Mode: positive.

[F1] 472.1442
strong (>30%): 134.0326 84.0809 [C5H10N+] 250.0798 [C7H16N5OS2+] 148.0605 [C5H10NO4+] 129.1022 130.0864 [C6H12NO2+] 137.0459 70.0655 [C4H8N+] 203.0400 [C11H9NOS+•] 147.1128 [C6H15N2O2+]
What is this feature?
C17H31KN5O4S2+; most likely C17H31N5O4S2 as [M+K]+. No structure assigned. This ion alone may not settle the call. tR 18 s.

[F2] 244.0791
strong (>30%): 244.0791 [C8H15NNaO6+ (precursor)] 84.0809 [C5H10N+]
medium (5-30%): 112.0506 226.0688 [C8H13NNaO5+ (loss of H2O)] 70.0654 [C4H8N+] 116.0706 [C5H10NO2+] 129.1022 227.1018 153.1023
weak (<5%): 101.1074
Annotation?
C8H15NNaO6+; most likely C8H15NO6 as [M+Na]+. No structure assigned. Likely class: Organooxygen compounds. tR 18 s.
Structure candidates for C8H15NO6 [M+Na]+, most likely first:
N-acetylglucosamine, CC(=O)NC1C(O)OC(CO)C(O)C1O 0.25
CN(C=O)C1C(O)OC(CO)C(O)C1O 0.14
N-Acetyl-D-Mannosamine, CC(=O)NC(C=O)C(O)C(O)C(O)CO 0.09
not listed 0.52

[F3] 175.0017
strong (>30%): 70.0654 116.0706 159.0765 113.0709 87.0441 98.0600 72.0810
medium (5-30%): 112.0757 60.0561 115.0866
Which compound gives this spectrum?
No annotation. tR 18 s.

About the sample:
Species: Mus musculus
Instrument: Q Exactive
Preparation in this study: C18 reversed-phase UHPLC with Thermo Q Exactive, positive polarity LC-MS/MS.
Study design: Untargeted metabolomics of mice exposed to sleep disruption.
Treatment: sleep disruption (group not specified)
Method: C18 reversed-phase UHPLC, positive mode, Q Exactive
Strain: C57BL/6N
Project: ONR MouseStudy
